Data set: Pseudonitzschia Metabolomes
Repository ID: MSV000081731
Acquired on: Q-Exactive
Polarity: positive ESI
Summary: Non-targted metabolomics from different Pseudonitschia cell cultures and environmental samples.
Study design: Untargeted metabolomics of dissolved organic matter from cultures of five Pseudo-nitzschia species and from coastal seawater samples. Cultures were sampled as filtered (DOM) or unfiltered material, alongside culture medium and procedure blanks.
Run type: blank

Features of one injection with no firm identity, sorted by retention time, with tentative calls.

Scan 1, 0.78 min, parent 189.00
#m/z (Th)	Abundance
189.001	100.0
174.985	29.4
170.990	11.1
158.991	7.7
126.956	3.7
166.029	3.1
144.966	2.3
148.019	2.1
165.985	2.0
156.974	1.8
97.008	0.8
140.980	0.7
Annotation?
Not annotated.

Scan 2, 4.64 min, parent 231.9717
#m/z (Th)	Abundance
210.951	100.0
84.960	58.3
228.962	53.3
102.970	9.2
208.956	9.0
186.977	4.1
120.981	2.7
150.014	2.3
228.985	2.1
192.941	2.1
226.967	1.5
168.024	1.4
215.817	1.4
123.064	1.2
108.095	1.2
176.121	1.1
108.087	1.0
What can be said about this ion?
Likely inorganic or metal-containing ion. Estimated probability 0.80.

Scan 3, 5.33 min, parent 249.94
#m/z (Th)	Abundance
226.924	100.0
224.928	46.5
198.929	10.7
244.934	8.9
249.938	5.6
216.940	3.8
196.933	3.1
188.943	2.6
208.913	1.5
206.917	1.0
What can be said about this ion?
Likely inorganic or metal-containing ion. Estimated probability 0.80.

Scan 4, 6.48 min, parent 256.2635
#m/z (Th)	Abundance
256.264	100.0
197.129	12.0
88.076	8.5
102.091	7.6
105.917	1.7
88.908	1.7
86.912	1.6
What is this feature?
Unassigned.

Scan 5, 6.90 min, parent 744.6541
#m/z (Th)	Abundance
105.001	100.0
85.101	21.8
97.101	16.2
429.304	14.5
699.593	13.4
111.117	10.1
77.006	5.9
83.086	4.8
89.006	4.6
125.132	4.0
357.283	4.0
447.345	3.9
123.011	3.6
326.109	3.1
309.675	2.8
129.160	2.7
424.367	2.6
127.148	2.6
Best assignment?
Not annotated.

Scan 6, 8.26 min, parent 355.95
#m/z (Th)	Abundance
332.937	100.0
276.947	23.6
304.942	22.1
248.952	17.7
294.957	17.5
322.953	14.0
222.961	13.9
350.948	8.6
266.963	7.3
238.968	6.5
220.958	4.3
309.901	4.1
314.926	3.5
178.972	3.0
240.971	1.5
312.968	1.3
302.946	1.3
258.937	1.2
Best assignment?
Likely inorganic or metal-containing ion. Estimated probability 0.80.
